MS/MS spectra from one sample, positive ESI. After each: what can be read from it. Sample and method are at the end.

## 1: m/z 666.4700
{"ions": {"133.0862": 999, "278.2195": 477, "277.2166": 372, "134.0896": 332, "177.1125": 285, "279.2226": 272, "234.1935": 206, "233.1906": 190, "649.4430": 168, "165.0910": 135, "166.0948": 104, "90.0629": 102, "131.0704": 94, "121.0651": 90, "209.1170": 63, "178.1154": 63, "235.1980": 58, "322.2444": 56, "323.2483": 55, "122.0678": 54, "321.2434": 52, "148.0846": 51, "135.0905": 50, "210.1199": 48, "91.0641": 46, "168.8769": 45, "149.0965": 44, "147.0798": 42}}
Likely formula C34H62O11 ([M+NH4]+, ion C34H66NO11+). What was isolated is the M+2 isotope of that ion. Retention time: 5.7 min.

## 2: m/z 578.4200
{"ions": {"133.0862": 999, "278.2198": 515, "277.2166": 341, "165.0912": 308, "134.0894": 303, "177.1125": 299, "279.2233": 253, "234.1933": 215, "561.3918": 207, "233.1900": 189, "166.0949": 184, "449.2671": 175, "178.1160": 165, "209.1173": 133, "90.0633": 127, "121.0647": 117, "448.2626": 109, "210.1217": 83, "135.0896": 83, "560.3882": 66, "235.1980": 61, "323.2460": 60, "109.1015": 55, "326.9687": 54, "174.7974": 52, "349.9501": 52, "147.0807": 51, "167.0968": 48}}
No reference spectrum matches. No formula scored well. By mass alone: 133.0862 C6H13O3+, 121.0647 C8H9O+, 109.1015 C8H13+. Retention time: 5.9 min.

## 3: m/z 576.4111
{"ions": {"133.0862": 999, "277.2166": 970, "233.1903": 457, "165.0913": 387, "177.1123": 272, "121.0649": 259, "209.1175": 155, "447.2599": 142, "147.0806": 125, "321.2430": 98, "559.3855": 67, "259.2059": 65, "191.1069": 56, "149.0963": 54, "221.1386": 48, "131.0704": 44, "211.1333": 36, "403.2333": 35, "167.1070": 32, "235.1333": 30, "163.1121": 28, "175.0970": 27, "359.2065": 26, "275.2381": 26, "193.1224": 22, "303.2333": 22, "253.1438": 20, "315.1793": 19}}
Tentatively Anapoe-X-114, CC(C)(C)CC(C)(C)c1ccc(OCCOCCOCCOCCOCCOCCOCCOCCO)cc1 (C30H54O9, [M+NH4]+). Likely class: Benzene and substituted derivatives. Retention time: 6.0 min.
Ranked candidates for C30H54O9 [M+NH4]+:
- Anapoe-X-114, CC(C)(C)CC(C)(C)c1ccc(OCCOCCOCCOCCOCCOCCOCCOCCO)cc1: 0.61
- not listed: 0.39
Annotated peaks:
- 121.0649: C8H9O+
- 131.0704: C6H11O3+
- 133.0862: C6H13O3+
- 147.0806: C10H11O+
- 149.0963: C10H13O+
- 165.0913: C10H13O2+
- 177.1123: C8H17O4+
- 191.1069: C12H15O2+
- 209.1175: C12H17O3+
- 221.1386: C10H21O5+
- 233.1903: C16H25O+
- 259.2059: C18H27O+
- 277.2166: C18H29O2+
- 447.2599: C22H39O9+
- 559.3855: C30H55O9+

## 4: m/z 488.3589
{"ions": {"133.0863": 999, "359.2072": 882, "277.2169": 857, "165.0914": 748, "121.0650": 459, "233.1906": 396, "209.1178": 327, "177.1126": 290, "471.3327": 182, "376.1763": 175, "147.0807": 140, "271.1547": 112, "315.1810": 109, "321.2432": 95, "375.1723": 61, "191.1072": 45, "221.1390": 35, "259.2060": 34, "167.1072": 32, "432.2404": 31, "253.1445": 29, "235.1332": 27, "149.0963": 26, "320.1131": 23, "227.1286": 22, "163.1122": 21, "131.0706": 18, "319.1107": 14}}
Likely CC(C)(C)CC(C)(C)c1ccc(OCCOCCOCCOCCOCCOCCO)cc1 (C26H46O7, [M+NH4]+). Likely class: Benzene and substituted derivatives. Retention time: 6.0 min.
Ranked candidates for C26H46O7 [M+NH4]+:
- CC(C)(C)CC(C)(C)c1ccc(OCCOCCOCCOCCOCCOCCO)cc1: 0.73
- not listed: 0.27
Annotated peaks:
- 121.0650: C8H9O+
- 147.0807: C10H11O+
- 165.0914: C10H13O2+
- 191.1072: C12H15O2+
- 209.1178: C12H17O3+
- 233.1906: C16H25O+
- 271.1547: C14H23O5+
- 315.1810: C16H27O6+
- 359.2072: C18H31O7+
- 471.3327: C26H47O7+

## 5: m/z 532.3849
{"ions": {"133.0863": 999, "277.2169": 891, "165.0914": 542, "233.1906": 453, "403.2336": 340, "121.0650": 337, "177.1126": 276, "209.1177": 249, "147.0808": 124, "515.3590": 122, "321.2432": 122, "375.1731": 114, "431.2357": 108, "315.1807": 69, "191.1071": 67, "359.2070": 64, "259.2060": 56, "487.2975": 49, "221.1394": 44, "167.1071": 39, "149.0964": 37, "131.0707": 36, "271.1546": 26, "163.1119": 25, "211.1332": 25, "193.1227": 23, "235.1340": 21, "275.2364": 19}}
Likely CC(C)(C)CC(C)(C)c1ccc(OCCOCCOCCOCCOCCOCCOCCO)cc1 (C28H50O8, [M+NH4]+). Likely class: Benzene and substituted derivatives. Retention time: 6.1 min.
Ranked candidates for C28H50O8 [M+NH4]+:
- CC(C)(C)CC(C)(C)c1ccc(OCCOCCOCCOCCOCCOCCOCCO)cc1: 0.74
- not listed: 0.26
Annotated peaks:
- 121.0650: C8H9O+
- 147.0808: C10H11O+
- 165.0914: C10H13O2+
- 191.1071: C12H15O2+
- 209.1177: C12H17O3+
- 233.1906: C16H25O+
- 259.2060: C18H27O+
- 277.2169: C18H29O2+
- 315.1807: C16H27O6+
- 359.2070: C18H31O7+
- 403.2336: C20H35O8+
- 515.3590: C28H51O8+

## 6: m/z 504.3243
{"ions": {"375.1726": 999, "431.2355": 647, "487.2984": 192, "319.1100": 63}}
Ion formula probably C29H47NO4P+. Retention time: 6.1 min.
Ranked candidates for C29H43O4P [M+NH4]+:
- CC(C)(C)c1cc2c(c(C(C)(C)C)c1)OP(=O)(O)Oc1c(cc(C(C)(C)C)cc1C(C)(C)C)C2: 0.47
- not listed: 0.53
Annotated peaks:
- 319.1100: C17H20O4P+
- 375.1726: C21H28O4P+
- 431.2355: C25H36O4P+
- 487.2984: C29H44O4P+

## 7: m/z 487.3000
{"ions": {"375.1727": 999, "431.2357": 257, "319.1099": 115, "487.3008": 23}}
Tentatively CC(C)(C)c1cc2c(c(C(C)(C)C)c1)OP(=O)(O)Oc1c(cc(C(C)(C)C)cc1C(C)(C)C)C2 (C29H43O4P, [M+H]+). Retention time: 6.1 min.
Ranked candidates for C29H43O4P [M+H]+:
- CC(C)(C)c1cc2c(c(C(C)(C)C)c1)OP(=O)(O)Oc1c(cc(C(C)(C)C)cc1C(C)(C)C)C2: 0.52
- CC(C)(C)c1ccc2c(C(C)(C)C)c1Cc1c(C(C)(C)C)ccc(c1C(C)(C)C)OP(=O)(O)O2: 0.04
- COP1(=O)Oc2c(cc(C(C)(C)C)cc2C(C)(C)C)-c2cc(C(C)(C)C)cc(C(C)(C)C)c2O1: 0.04
- CC(C)(C)c1cc2c(c(C(C)(C)C)c1)Cc1c(cc(C(C)(C)C)cc1C(C)(C)C)OP(=O)(O)O2: 0.04
- not listed: 0.36
Annotated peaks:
- 319.1099: C17H20O4P+
- 375.1727: C21H28O4P+
- 431.2357: C25H36O4P+
- 487.3008: C29H44O4P+ precursor

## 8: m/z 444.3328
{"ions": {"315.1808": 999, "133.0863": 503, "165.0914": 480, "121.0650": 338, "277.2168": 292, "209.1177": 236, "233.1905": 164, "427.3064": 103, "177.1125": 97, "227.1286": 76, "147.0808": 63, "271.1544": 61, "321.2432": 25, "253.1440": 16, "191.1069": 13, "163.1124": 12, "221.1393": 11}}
Likely CC(C)(C)CC(C)(C)c1ccc(OCCOCCOCCOCCOCCO)cc1 (C24H42O6, [M+NH4]+). Likely class: Benzene and substituted derivatives. Retention time: 6.1 min.
Ranked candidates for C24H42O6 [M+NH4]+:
- CC(C)(C)CC(C)(C)c1ccc(OCCOCCOCCOCCOCCO)cc1: 0.71
- CCCCCC(C)(C)c1ccc(OCCOCCOCCOCCOCCO)cc1: 0.04
- not listed: 0.25
Annotated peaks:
- 121.0650: C8H9O+
- 147.0808: C10H11O+
- 165.0914: C10H13O2+
- 209.1177: C12H17O3+
- 227.1286: C12H19O4+
- 233.1905: C16H25O+
- 271.1544: C14H23O5+
- 315.1808: C16H27O6+
- 427.3064: C24H43O6+

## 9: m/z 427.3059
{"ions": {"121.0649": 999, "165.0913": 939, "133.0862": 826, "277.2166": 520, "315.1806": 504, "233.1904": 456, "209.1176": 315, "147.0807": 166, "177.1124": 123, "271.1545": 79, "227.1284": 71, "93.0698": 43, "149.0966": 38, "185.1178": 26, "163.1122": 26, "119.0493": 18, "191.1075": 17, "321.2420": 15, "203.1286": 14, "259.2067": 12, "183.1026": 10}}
Tentatively CC(C)(C)CC(C)(C)c1ccc(OCCOCCOCCOCCOCCO)cc1 (C24H42O6, [M+H]+). Likely class: Benzene and substituted derivatives. Retention time: 6.2 min.
Ranked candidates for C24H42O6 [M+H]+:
- CC(C)(C)CC(C)(C)c1ccc(OCCOCCOCCOCCOCCO)cc1: 0.69
- CCCCCC(C)(C)c1ccc(OCCOCCOCCOCCOCCO)cc1: 0.04
- not listed: 0.27
Annotated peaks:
- 93.0698: C7H9+
- 121.0649: C8H9O+
- 147.0807: C10H11O+
- 165.0913: C10H13O2+
- 209.1176: C12H17O3+
- 227.1284: C12H19O4+
- 233.1904: C16H25O+
- 271.1545: C14H23O5+
- 277.2166: C18H29O2+
- 315.1806: C16H27O6+

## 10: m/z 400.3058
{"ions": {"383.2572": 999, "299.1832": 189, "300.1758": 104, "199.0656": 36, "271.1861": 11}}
Ion formula probably C22H42NO5+. A better scan would help confirm this. Much of the strong signal is not assigned to this ion. Retention time: 6.3 min.

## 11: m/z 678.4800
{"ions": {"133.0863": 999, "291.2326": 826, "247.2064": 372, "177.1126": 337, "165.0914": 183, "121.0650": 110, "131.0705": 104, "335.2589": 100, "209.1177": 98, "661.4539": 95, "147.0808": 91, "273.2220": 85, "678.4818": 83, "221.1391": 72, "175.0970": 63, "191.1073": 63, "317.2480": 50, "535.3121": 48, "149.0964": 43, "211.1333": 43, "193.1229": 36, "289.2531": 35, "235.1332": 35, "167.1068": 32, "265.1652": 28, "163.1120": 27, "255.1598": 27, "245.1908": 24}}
Tentatively CCCCCCCCCc1ccc(OCCOCCOCCOCCOCCOCCOCCOCCOCCOCCO)cc1 or a related isomer (C35H64O11, [M+NH4]+). Likely class: Phenol ethers. Retention time: 6.4 min.
Ranked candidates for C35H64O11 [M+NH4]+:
- CCCCCCCCCc1ccc(OCCOCCOCCOCCOCCOCCOCCOCCOCCOCCO)cc1: 0.34
- CC(C)CC(C)CC(C)c1ccc(OCCOCCOCCOCCOCCOCCOCCOCCOCCOCCO)cc1: 0.06
- CCC(C)CCC(CC)c1ccc(OCCOCCOCCOCCOCCOCCOCCOCCOCCOCCO)cc1: 0.06
- CCCCCCC(C)(C)c1ccc(OCCOCCOCCOCCOCCOCCOCCOCCOCCOCCO)cc1: 0.04
- CC(C)CCCCCCc1ccc(OCCOCCOCCOCCOCCOCCOCCOCCOCCOCCO)cc1: 0.03
- not listed: 0.47
Annotated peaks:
- 121.0650: C8H9O+
- 131.0705: C6H11O3+
- 133.0863: C6H13O3+
- 147.0808: C10H11O+
- 149.0964: C10H13O+
- 165.0914: C10H13O2+
- 175.0970: C8H15O4+
- 177.1126: C8H17O4+
- 191.1073: C12H15O2+
- 209.1177: C12H17O3+
- 211.1333: C12H19O3+
- 221.1391: C10H21O5+
- 247.2064: C17H27O+
- 273.2220: C19H29O+
- 291.2326: C19H31O2+
- 317.2480: C21H33O2+
- 335.2589: C21H35O3+
- 535.3121: C26H47O11+
- 661.4539: C35H65O11+
- 678.4818: C35H68NO11+ precursor

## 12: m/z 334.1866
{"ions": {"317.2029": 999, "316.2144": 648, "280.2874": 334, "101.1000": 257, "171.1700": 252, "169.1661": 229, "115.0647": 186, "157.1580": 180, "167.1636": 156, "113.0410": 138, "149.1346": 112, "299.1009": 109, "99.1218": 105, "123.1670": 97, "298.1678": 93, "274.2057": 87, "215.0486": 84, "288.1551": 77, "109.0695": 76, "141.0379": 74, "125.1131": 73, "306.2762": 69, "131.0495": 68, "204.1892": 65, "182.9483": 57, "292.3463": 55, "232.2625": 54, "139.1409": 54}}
Composition C15H28NO7+; not identified further. A better scan would help confirm this. Retention time: 6.5 min.

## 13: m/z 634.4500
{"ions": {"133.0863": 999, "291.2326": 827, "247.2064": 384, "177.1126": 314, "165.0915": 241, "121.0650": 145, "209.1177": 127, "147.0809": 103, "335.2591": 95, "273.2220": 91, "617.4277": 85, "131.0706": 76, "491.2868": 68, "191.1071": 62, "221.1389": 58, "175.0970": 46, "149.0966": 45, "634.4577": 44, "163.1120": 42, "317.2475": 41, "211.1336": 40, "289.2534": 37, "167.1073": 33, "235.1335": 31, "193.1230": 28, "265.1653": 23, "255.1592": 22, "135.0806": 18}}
Tentatively Nonoxynol-9, CCCCCCCCCc1ccc(OCCOCCOCCOCCOCCOCCOCCOCCOCCO)cc1 (C33H60O10, [M+NH4]+). Likely class: Phenol ethers. Retention time: 6.5 min.
Ranked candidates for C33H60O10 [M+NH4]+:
- Nonoxynol-9, CCCCCCCCCc1ccc(OCCOCCOCCOCCOCCOCCOCCOCCOCCO)cc1: 0.52
- CCC(C)CCC(CC)c1ccc(OCCOCCOCCOCCOCCOCCOCCOCCOCCO)cc1: 0.07
- CCC(C)CC(C)(CC)c1ccc(OCCOCCOCCOCCOCCOCCOCCOCCOCCO)cc1: 0.06
- CCCCCCC(C)(C)c1ccc(OCCOCCOCCOCCOCCOCCOCCOCCOCCO)cc1: 0.05
- not listed: 0.30
Annotated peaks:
- 121.0650: C8H9O+
- 131.0706: C6H11O3+
- 133.0863: C6H13O3+
- 147.0809: C10H11O+
- 149.0966: C10H13O+
- 163.1120: C11H15O+
- 165.0915: C10H13O2+
- 175.0970: C8H15O4+
- 177.1126: C8H17O4+
- 191.1071: C12H15O2+
- 209.1177: C12H17O3+
- 221.1389: C10H21O5+
- 247.2064: C17H27O+
- 273.2220: C19H29O+
- 291.2326: C19H31O2+
- 317.2475: C21H33O2+
- 335.2591: C21H35O3+
- 491.2868: C24H43O10+
- 617.4277: C33H61O10+
- 634.4577: C33H64NO10+ precursor

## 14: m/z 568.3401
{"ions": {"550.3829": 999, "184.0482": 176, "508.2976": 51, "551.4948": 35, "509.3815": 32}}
Composition C30H51NO7P+; not identified further. A better scan would help confirm this. Much of the strong signal is not assigned to this ion. Retention time: 6.7 min.

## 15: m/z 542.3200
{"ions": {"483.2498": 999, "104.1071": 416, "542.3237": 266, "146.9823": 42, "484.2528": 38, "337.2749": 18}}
Likely formula C26H50NO7P ([M+Na]+, ion C26H50NNaO7P+). Retention time: 6.8 min.
Annotated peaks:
- 104.1071: C5H14NO+
- 146.9823: C2H5NaO4P+
- 483.2498: C23H41NaO7P+
- 542.3237: C26H50NNaO7P+ precursor

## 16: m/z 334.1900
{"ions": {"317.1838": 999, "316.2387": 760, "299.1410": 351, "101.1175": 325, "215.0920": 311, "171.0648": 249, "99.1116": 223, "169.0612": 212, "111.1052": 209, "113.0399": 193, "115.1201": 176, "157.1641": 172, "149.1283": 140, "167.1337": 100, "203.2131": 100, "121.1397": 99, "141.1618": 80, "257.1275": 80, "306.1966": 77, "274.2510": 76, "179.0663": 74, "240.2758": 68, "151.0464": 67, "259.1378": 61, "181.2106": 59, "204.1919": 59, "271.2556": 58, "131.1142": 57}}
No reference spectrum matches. No formula scored well. By mass alone: 149.1283 C6H17N2O2+. Retention time: 6.8 min.

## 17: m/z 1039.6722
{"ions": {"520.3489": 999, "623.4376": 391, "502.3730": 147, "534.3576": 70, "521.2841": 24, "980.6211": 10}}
Ion formula probably C52H101N2O14P2+. A better scan would help confirm this. Much of the strong signal is not assigned to this ion. Retention time: 6.9 min.

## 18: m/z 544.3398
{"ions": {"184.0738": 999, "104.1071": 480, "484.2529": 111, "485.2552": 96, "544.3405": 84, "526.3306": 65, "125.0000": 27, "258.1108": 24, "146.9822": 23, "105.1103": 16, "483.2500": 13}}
Probably LPC 20:4, C28H50NO7P, as [M+H]+. Retention time: 6.9 min.
Annotated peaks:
- 104.1071: C5H14NO+
- 184.0738: C5H15NO4P+
- 526.3306: C28H49NO6P+
- 544.3405: C28H51NO7P+ precursor

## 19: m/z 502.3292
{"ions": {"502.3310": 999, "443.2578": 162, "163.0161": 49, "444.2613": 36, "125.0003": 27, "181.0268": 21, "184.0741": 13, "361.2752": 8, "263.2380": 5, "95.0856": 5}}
Ion formula probably C26H49NO6P+. Retention time: 6.9 min.
Annotated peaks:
- 125.0003: C2H6O4P+
- 163.0161: C5H8O4P+
- 181.0268: C5H10O5P+
- 184.0741: C5H15NO4P+
- 361.2752: C23H37O3+
- 443.2578: C23H40O6P+
- 502.3310: C26H49NO6P+ precursor

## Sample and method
Organism or sample type: Homo sapiens
Acquired on: LTQ Velos ETD
Sample: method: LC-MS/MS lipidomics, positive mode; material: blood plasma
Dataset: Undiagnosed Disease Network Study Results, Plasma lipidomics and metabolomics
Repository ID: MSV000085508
